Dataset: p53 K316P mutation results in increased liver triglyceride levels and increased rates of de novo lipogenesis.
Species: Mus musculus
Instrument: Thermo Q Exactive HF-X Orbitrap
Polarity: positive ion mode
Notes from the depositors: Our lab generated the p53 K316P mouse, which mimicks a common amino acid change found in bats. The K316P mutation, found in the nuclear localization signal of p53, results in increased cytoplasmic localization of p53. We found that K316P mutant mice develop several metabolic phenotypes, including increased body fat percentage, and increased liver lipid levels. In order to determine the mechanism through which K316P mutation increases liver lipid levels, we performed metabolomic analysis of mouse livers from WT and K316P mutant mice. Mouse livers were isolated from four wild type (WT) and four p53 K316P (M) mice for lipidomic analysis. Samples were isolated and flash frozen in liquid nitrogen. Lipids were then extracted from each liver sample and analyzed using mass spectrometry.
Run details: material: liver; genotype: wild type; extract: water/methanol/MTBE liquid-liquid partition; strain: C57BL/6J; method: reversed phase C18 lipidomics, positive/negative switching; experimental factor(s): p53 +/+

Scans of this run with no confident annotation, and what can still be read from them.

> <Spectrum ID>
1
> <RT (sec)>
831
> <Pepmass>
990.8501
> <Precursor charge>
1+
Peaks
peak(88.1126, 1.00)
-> Tentative composition C64H112NO6+.

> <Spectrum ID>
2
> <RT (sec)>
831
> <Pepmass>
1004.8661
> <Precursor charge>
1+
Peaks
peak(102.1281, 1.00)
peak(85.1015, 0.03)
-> Tentative composition C65H114NO6+. This scan alone may not settle the call.

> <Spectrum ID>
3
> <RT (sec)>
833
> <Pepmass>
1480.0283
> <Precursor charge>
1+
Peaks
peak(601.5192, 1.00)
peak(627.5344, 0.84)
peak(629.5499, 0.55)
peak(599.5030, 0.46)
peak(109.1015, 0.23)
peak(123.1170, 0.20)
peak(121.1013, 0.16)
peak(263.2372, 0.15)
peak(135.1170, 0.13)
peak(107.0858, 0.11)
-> Main product ions: 123.1170 C9H15+, 121.1013 C9H13+, 109.1015 C8H13+. The ion is C83H149O17P2+. Much of the strong signal is not assigned to this ion.
